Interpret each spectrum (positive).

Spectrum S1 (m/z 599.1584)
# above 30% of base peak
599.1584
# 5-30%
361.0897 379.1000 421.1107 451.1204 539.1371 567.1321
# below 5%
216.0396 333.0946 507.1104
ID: C24H32NaO16+; most likely C24H32O16 as [M+Na]+. No structure assigned. (p = 0.86). RT = 2.3 min.
Peak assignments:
  599.1584: C24H32NaO16+ precursor
  567.1321: C23H28NaO15+ loss of CH4O
  539.1371: C22H28NaO14+ loss of C2H4O2
  507.1104: C21H24NaO13+ loss of C3H8O3
  451.1204: C19H24NaO11+
  421.1107: C18H22NaO10+
  379.1000: C16H20NaO9+
  361.0897: C16H18NaO8+
  333.0946: C15H18NaO7+
  216.0396: C10H9NaO4+•

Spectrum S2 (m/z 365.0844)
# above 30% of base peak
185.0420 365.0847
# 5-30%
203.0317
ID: C15H18NaO9+; most likely C15H18O9 as [M+Na]+. No structure assigned. (p = 0.70). RT = 1.2 min.
Peak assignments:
  365.0847: C15H18NaO9+ precursor
  203.0317: C9H8NaO4+
  185.0420: C6H10NaO5+
Candidates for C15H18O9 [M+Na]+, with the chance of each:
  Caffeic acid 3-glucoside, O=C(O)C=Cc1ccc(O)c(OC2OC(CO)C(O)C(O)C2O)c1: 0.25
  Glucocaffeic acid, O=C(O)C=Cc1ccc(OC2OC(CO)C(O)C(O)C2O)c(O)c1: 0.06
  O=C(O)C(=Cc1ccc(O)cc1)OC1OC(CO)C(O)C(O)C1O: 0.04
  none of these: 0.65

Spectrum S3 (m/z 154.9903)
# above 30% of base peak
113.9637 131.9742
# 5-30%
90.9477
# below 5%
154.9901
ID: Likely inorganic or metal-containing ion. (p = 0.80). RT = 4.9 min

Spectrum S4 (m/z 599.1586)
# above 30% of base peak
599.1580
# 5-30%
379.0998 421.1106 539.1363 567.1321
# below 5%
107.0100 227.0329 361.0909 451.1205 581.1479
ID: C24H32NaO16+; most likely C24H32O16 as [M+Na]+. No structure assigned. (p = 0.88). RT = 2.4 min.
Peak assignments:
  599.1580: C24H32NaO16+ precursor
  581.1479: C24H30NaO15+ loss of H2O
  567.1321: C23H28NaO15+ loss of CH4O
  539.1363: C22H28NaO14+ loss of C2H4O2
  451.1205: C19H24NaO11+
  421.1106: C18H22NaO10+
  379.0998: C16H20NaO9+
  361.0909: C18H17O8+
  227.0329: C13H7O4+
  107.0100: C4H4NaO2+

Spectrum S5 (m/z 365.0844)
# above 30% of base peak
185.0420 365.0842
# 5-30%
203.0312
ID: C15H18NaO9+; most likely C15H18O9 as [M+Na]+. No structure assigned. (p = 0.72). RT = 1.4 min.
Peak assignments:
  365.0842: C15H18NaO9+ precursor
  203.0312: C9H8NaO4+
  185.0420: C6H10NaO5+
Candidates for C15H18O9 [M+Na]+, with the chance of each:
  Caffeic acid 3-glucoside, O=C(O)C=Cc1ccc(O)c(OC2OC(CO)C(O)C(O)C2O)c1: 0.21
  Glucocaffeic acid, O=C(O)C=Cc1ccc(OC2OC(CO)C(O)C(O)C2O)c(O)c1: 0.05
  O=C(O)C(=Cc1ccc(O)cc1)OC1OC(CO)C(O)C(O)C1O: 0.04
  none of these: 0.70

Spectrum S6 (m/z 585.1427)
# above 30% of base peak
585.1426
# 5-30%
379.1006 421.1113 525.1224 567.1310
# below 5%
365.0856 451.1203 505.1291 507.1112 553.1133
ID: C23H30NaO16+; most likely C23H30O16 as [M+Na]+. No structure assigned. (p = 0.85). RT = 2.1 min.
Peak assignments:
  585.1426: C23H30NaO16+ precursor
  567.1310: C23H28NaO15+ loss of H2O
  525.1224: C21H26NaO14+ loss of C2H4O2
  507.1112: C21H24NaO13+ loss of C2H6O3
  451.1203: C19H24NaO11+
  421.1113: C18H22NaO10+
  379.1006: C16H20NaO9+
  365.0856: C17H17O9+

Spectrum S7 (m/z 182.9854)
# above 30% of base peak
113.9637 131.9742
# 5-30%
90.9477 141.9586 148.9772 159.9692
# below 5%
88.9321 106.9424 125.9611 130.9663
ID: Likely inorganic or metal-containing ion. (p = 0.80). RT = 4.7 min

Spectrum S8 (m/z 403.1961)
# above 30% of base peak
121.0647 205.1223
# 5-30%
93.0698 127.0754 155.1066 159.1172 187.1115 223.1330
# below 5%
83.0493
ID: C19H31O9+; most likely C19H30O9 as [M+H]+. No structure assigned. (p = 0.84). RT = 1.4 min.
Peak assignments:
  223.1330: C13H19O3+
  205.1223: C13H17O2+
  187.1115: C13H15O+
  159.1172: C12H15+
  155.1066: C9H15O2+
  127.0754: C7H11O2+
  121.0647: C8H9O+
  93.0698: C7H9+
  83.0493: C5H7O+

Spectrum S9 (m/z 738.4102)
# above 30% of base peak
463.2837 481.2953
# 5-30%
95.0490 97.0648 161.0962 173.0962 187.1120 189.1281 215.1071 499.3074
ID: Fragments with one fitting formula: 97.0648 C6H9O+, 95.0490 C6H7O+. RT = 3.7 min

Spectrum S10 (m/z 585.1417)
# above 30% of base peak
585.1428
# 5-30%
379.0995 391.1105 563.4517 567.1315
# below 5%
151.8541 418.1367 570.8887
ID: C23H30NaO16+; most likely C23H30O16 as [M+Na]+. No structure assigned. This scan alone may not settle the call. (p = 0.77). RT = 2.5 min.
Peak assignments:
  585.1428: C23H30NaO16+ precursor
  567.1315: C23H28NaO15+ loss of H2O
  379.0995: C16H20NaO9+

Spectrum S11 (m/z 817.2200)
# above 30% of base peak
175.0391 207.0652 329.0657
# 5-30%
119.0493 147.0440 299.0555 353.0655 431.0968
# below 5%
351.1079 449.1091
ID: Tentatively 7-O-(6-sinapoylglucosyl)isoorientin, COc1cc(C=CC(=O)OCC2OC(Oc3cc4oc(-c5ccc(O)c(O)c5)cc(=O)c4c(O)c3C3OC(CO)C(O)C(O)C3O)C(O)C(O)C2O)cc(OC)c1O or a related isomer (C38H40O20, [M+H]+). (p = 0.53). RT = 2.4 min.
Peak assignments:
  449.1091: C21H21O11+
  431.0968: C21H19O10+
  353.0655: C19H13O7+
  351.1079: C17H19O8+
  329.0657: C17H13O7+
  299.0555: C16H11O6+
  207.0652: C11H11O4+
  175.0391: C10H7O3+
  147.0440: C9H7O2+
  119.0493: C8H7O+
Candidates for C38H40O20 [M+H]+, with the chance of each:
  7-O-(6-sinapoylglucosyl)isoorientin, COc1cc(C=CC(=O)OCC2OC(Oc3cc4oc(-c5ccc(O)c(O)c5)cc(=O)c4c(O)c3C3OC(CO)C(O)C(O)C3O)C(O)C(O)C2O)cc(OC)c1O: 0.27
  none of these: 0.73

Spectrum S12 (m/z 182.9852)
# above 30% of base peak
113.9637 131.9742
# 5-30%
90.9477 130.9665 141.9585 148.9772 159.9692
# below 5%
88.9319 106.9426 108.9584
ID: Likely inorganic or metal-containing ion. (p = 0.80). RT = 4.6 min

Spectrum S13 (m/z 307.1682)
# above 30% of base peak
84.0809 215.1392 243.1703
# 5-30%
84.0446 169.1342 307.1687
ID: Tentative formulas, best first: C13H27N2O4S+, score 0.74. The first would be C13H26N2O4S as [M+H]+. Under C13H27N2O4S+: assigned ions: 243.1703 C12H23N2O3+, 215.1392 C10H19N2O3+, 169.1342 C9H17N2O+, 84.0809 C5H10N+, 84.0446 C4H6NO+. RT = 1.0 min

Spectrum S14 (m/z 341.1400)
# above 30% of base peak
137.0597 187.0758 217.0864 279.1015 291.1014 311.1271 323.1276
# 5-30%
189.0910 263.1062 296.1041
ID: Likely pinoresinol, COc1cc(C2OCC3C(c4ccc(O)c(OC)c4)OCC23)ccc1O (C20H22O6, [M+H-H2O]+). (p = 0.71). RT = 2.9 min.
Peak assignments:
  323.1276: C20H19O4+ loss of H2O
  311.1271: C19H19O4+ loss of CH2O
  296.1041: C18H16O4+•
  291.1014: C19H15O3+ loss of CH6O2
  279.1015: C18H15O3+ loss of C2H6O2
  263.1062: C18H15O2+ loss of C2H6O3
  217.0864: C13H13O3+
  189.0910: C12H13O2+
  187.0758: C12H11O2+
  137.0597: C8H9O2+
Candidates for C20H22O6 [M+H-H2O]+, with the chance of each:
  pinoresinol, COc1cc(C2OCC3C(c4ccc(O)c(OC)c4)OCC23)ccc1O: 0.71
  COc1cc(C2c3cc(O)c(OC)cc3CC3C(O)OCC23)ccc1O: 0.08
  COc1cc(C2c3cc(O)c(OC)cc3C(O)C3COCC23)ccc1O: 0.07
  none of these: 0.14

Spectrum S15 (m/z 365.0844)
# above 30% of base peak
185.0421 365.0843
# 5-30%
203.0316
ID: C15H18NaO9+; most likely C15H18O9 as [M+Na]+. No structure assigned. (p = 0.74). RT = 1.2 min.
Peak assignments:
  365.0843: C15H18NaO9+ precursor
  203.0316: C9H8NaO4+
  185.0421: C6H10NaO5+
Candidates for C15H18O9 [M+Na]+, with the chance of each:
  Caffeic acid 3-glucoside, O=C(O)C=Cc1ccc(O)c(OC2OC(CO)C(O)C(O)C2O)c1: 0.25
  Glucocaffeic acid, O=C(O)C=Cc1ccc(OC2OC(CO)C(O)C(O)C2O)c(O)c1: 0.04
  O=C(O)C(=Cc1ccc(O)cc1)OC1OC(CO)C(O)C(O)C1O: 0.04
  none of these: 0.67

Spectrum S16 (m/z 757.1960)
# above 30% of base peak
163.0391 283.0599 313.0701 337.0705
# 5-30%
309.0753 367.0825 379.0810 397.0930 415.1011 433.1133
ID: Tentatively O=C(C=Cc1ccc(O)c(O)c1)OCC1OC(OC2C(c3c(O)cc4oc(-c5ccc(O)cc5)cc(=O)c4c3O)OC(CO)C(O)C2O)C(O)C(O)C1O or a related isomer (C36H36O18, [M+H]+). (p = 0.53). RT = 2.6 min.
Peak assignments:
  433.1133: C21H21O10+
  415.1011: C21H19O9+
  397.0930: C21H17O8+
  379.0810: C21H15O7+
  367.0825: C20H15O7+
  337.0705: C19H13O6+
  313.0701: C17H13O6+
  309.0753: C18H13O5+
  283.0599: C16H11O5+
  163.0391: C9H7O3+
Candidates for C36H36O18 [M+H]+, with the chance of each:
  O=C(C=Cc1ccc(O)c(O)c1)OCC1OC(OC2C(c3c(O)cc4oc(-c5ccc(O)cc5)cc(=O)c4c3O)OC(CO)C(O)C2O)C(O)C(O)C1O: 0.23
  Isovitexin 7-O-(6'''-caffeoyl)-glucopyranoside, O=C(C=Cc1ccc(O)c(O)c1)OCC1OC(Oc2cc3oc(-c4ccc(O)cc4)cc(=O)c3c(O)c2C2OC(CO)C(O)C(O)C2O)C(O)C(O)C1O: 0.08
  none of these: 0.69

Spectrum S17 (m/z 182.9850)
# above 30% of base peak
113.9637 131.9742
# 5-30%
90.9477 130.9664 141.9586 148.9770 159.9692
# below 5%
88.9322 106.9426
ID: Likely inorganic or metal-containing ion. (p = 0.80). RT = 4.8 min

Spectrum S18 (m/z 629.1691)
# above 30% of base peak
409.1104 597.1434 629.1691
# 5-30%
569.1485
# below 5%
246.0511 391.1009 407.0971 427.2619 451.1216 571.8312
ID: C25H34NaO17+; most likely C25H34O17 as [M+Na]+. No structure assigned. (p = 0.72). RT = 2.4 min.
Peak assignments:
  629.1691: C25H34NaO17+ precursor
  597.1434: C24H30NaO16+ loss of CH4O
  569.1485: C23H30NaO15+ loss of C2H4O2
  451.1216: C19H24NaO11+
  409.1104: C17H22NaO10+
  407.0971: C19H19O10+
  391.1009: C17H20NaO9+

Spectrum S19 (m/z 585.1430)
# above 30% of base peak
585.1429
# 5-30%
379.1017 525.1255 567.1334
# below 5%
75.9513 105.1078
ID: C23H30NaO16+; most likely C23H30O16 as [M+Na]+. No structure assigned. (p = 0.83). RT = 2.4 min.
Peak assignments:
  585.1429: C23H30NaO16+ precursor
  567.1334: C23H28NaO15+ loss of H2O
  525.1255: C23H25O14+ loss of H5NaO2
  379.1017: C18H19O9+

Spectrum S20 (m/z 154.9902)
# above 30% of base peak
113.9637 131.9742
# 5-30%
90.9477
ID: Likely inorganic or metal-containing ion. (p = 0.80). RT = 5.0 min

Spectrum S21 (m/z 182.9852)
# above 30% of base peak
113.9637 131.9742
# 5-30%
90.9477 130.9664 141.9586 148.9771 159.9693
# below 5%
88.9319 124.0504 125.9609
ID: Likely inorganic or metal-containing ion. (p = 0.80). RT = 4.4 min

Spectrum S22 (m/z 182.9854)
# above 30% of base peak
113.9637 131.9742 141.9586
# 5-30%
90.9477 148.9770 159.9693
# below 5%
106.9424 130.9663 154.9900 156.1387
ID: Likely inorganic or metal-containing ion. (p = 0.80). RT = 4.5 min

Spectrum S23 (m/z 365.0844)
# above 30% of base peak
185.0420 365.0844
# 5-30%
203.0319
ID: Tentatively Caffeic acid hexoside, O=C(C=Cc1ccc(O)c(O)c1)OC1OC(CO)C(O)C(O)C1O or a related isomer (C15H18O9, [M+Na]+). (p = 0.60). RT = 1.3 min.
Peak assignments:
  365.0844: C15H18NaO9+ precursor
  203.0319: C9H8NaO4+
  185.0420: C6H10NaO5+
Candidates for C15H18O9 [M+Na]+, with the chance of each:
  Caffeic acid hexoside, O=C(C=Cc1ccc(O)c(O)c1)OC1OC(CO)C(O)C(O)C1O: 0.28
  Caffeic acid 3-glucoside, O=C(O)C=Cc1ccc(O)c(OC2OC(CO)C(O)C(O)C2O)c1: 0.06
  Glucocaffeic acid, O=C(O)C=Cc1ccc(OC2OC(CO)C(O)C(O)C2O)c(O)c1: 0.06
  O=C(O)C(=Cc1ccc(O)cc1)OC1OC(CO)C(O)C(O)C1O: 0.05
  none of these: 0.55

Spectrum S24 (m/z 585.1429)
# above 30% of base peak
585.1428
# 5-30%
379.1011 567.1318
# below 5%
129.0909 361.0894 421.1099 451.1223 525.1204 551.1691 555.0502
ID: C23H30NaO16+; most likely C23H30O16 as [M+Na]+. No structure assigned. (p = 0.84). RT = 2.3 min.
Peak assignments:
  585.1428: C23H30NaO16+ precursor
  567.1318: C23H28NaO15+ loss of H2O
  525.1204: C21H26NaO14+ loss of C2H4O2
  421.1099: C18H22NaO10+
  361.0894: C16H18NaO8+
  129.0909: C7H13O2+

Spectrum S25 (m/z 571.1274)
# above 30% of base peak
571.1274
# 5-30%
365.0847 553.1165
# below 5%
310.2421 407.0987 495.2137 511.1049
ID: Precursor loses H2O to 553.1165, C2H4O2 to 511.1049. RT = 1.8 min

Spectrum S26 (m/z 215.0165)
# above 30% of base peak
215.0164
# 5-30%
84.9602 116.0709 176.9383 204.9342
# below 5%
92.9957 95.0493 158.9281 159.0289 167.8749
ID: Ion formula C6H8NaO7+; adduct and structure open. Another ion of the same compound would help confirm this. RT = 0.6 min

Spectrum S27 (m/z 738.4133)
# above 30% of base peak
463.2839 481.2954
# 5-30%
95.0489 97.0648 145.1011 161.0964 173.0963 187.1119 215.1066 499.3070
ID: Tentative formulas, best first: C42H61NO8P+, score 0.11. Fragments with one fitting formula: 145.1011 C11H13+, 97.0648 C6H9O+, 95.0489 C6H7O+. RT = 3.7 min

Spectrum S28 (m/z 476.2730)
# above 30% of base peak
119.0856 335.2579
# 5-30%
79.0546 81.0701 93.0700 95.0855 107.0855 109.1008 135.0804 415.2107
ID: Fragments with one fitting formula: 135.0804 C9H11O+, 119.0856 C9H11+, 109.1008 C8H13+, 107.0855 C8H11+, 95.0855 C7H11+, 93.0700 C7H9+, 81.0701 C6H9+, 79.0546 C6H7+. RT = 4.8 min

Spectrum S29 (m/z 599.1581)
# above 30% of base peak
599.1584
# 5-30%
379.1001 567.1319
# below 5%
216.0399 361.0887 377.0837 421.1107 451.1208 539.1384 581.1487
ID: C24H32NaO16+; most likely C24H32O16 as [M+Na]+. No structure assigned. (p = 0.89). RT = 2.5 min.
Peak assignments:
  599.1584: C24H32NaO16+ precursor
  581.1487: C24H30NaO15+ loss of H2O
  567.1319: C23H28NaO15+ loss of CH4O
  451.1208: C19H24NaO11+
  421.1107: C18H22NaO10+
  379.1001: C16H20NaO9+
  361.0887: C16H18NaO8+

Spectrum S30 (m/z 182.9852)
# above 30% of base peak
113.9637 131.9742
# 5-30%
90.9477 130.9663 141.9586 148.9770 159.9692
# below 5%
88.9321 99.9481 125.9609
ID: Likely inorganic or metal-containing ion. (p = 0.80). RT = 4.9 min

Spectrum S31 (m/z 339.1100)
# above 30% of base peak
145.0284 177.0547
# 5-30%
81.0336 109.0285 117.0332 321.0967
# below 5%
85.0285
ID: Tentative formulas, best first: C13H23O8S+, score 0.52; C17H15N4O4+, score 0.11. Under C13H23O8S+: main product ions: 177.0547 C10H9O3+, 145.0284 C9H5O2+, 117.0332 C8H5O+, 109.0285 C6H5O2+, 81.0336 C5H5O+. RT = 2.0 min

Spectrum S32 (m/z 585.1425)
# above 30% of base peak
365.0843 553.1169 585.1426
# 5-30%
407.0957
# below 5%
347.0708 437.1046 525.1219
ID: Best ion formula, uncertain: C23H30NaO16+. (p = 0.66). RT = 2.0 min.
Peak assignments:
  585.1426: C23H30NaO16+ precursor
  553.1169: C22H26NaO15+ loss of CH4O
  525.1219: C21H26NaO14+ loss of C2H4O2
  407.0957: C17H20NaO10+
  365.0843: C15H18NaO9+

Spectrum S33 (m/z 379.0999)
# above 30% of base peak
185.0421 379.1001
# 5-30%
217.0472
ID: C16H20NaO9+; most likely C16H20O9 as [M+Na]+. No structure assigned. (p = 0.80). RT = 1.9 min.
Peak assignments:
  379.1001: C16H20NaO9+ precursor
  217.0472: C10H10NaO4+
  185.0421: C6H10NaO5+
Candidates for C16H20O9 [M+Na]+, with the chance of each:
  COc1cc(C=CC(=O)O)ccc1OC1OC(CO)C(O)C(O)C1O: 0.22
  none of these: 0.78

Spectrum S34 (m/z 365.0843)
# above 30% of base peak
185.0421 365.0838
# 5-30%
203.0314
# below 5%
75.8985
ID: C15H18NaO9+; most likely C15H18O9 as [M+Na]+. No structure assigned. (p = 0.72). RT = 1.5 min.
Peak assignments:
  365.0838: C15H18NaO9+ precursor
  203.0314: C9H8NaO4+
  185.0421: C6H10NaO5+
Candidates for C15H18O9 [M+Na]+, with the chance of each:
  Caffeic acid 3-glucoside, O=C(O)C=Cc1ccc(O)c(OC2OC(CO)C(O)C(O)C2O)c1: 0.28
  O=C(O)C(=Cc1ccc(O)cc1)OC1OC(CO)C(O)C(O)C1O: 0.09
  CC(=O)OC(=O)c1ccccc1OC1OC(CO)C(O)C(O)C1O: 0.03
  none of these: 0.60

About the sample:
Organism: Cucumis melo
Mass spectrometer: q-exactive
Material: leaf
Treatment: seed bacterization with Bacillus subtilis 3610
Time: 45 days plant
Dataset: Bacterized plants 2 - control and 3610
Keywords: Bacillus, melon
